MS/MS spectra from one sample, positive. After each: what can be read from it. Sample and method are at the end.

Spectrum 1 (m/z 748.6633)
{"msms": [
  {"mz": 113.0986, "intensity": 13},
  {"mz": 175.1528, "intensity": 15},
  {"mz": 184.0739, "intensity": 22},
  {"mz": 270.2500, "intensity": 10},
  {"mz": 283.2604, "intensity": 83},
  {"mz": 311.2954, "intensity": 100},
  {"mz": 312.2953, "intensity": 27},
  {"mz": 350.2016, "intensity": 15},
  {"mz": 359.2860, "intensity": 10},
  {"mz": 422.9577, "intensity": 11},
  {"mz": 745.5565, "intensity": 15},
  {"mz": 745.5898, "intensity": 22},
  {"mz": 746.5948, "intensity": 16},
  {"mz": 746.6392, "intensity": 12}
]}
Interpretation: No confident formula. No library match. Retention time: 12.9 min.

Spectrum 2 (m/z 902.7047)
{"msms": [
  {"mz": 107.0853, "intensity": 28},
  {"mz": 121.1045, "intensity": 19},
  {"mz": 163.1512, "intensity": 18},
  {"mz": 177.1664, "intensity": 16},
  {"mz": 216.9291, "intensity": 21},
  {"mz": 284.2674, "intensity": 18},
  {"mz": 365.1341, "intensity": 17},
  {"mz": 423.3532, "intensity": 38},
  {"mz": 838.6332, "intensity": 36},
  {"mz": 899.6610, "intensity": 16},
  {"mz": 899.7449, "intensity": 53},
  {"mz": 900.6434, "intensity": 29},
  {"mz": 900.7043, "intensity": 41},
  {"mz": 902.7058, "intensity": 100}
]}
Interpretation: Small ions: 107.0853 C8H11+. No confident formula. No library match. Retention time: 12.9 min.

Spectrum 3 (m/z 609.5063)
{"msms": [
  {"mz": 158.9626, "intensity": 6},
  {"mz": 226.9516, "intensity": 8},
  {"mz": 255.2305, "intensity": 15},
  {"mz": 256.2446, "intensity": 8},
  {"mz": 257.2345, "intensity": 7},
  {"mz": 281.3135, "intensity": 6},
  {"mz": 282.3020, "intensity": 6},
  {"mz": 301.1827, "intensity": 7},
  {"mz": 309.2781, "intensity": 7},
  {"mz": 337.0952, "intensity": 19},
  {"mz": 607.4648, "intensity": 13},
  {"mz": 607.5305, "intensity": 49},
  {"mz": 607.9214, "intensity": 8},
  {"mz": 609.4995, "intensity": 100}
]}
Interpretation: No confident formula. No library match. Retention time: 12.9 min.

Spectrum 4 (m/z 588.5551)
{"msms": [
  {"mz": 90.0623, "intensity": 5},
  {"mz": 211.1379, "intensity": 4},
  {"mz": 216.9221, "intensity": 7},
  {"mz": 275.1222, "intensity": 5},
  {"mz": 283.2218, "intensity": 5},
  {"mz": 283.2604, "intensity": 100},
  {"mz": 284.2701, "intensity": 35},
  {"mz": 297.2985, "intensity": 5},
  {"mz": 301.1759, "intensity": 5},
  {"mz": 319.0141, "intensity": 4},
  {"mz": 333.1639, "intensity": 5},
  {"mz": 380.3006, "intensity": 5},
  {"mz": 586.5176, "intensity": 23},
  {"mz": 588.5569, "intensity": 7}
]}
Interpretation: Ion formula probably C35H74NO5+. A better scan would help confirm this. Retention time: 13.0 min.

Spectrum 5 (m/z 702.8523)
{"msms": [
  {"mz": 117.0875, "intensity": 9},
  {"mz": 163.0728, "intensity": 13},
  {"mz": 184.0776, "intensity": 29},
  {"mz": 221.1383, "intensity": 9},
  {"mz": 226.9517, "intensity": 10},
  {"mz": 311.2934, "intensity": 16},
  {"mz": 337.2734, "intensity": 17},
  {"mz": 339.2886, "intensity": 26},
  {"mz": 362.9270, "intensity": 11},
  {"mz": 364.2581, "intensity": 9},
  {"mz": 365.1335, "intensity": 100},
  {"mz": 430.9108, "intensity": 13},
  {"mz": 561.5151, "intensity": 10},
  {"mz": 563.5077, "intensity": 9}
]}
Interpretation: Probably not a sample metabolite as such: salt cluster ion, C7H14O21P2Na9+. A better scan would help confirm this. Retention time: 13.2 min.

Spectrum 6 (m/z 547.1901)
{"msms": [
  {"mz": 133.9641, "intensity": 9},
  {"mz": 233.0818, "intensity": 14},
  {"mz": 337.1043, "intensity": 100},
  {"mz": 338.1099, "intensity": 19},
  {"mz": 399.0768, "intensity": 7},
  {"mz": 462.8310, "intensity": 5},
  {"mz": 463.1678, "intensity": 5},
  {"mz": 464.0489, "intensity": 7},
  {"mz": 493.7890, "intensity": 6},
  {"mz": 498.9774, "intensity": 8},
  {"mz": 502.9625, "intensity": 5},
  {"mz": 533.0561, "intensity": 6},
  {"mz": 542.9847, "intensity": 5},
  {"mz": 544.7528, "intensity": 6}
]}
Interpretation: Ranked ion formulas (unconfirmed): C26H31N2O11+ 0.09. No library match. Retention time: 13.8 min.

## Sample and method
Sample origin: Homo sapiens
Instrument: maXis
Study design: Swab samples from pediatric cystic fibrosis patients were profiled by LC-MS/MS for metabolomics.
Method: maXis LC-MS/MS
Clinical group: pediatric cystic fibrosis
Data set: Pediatric CF samples
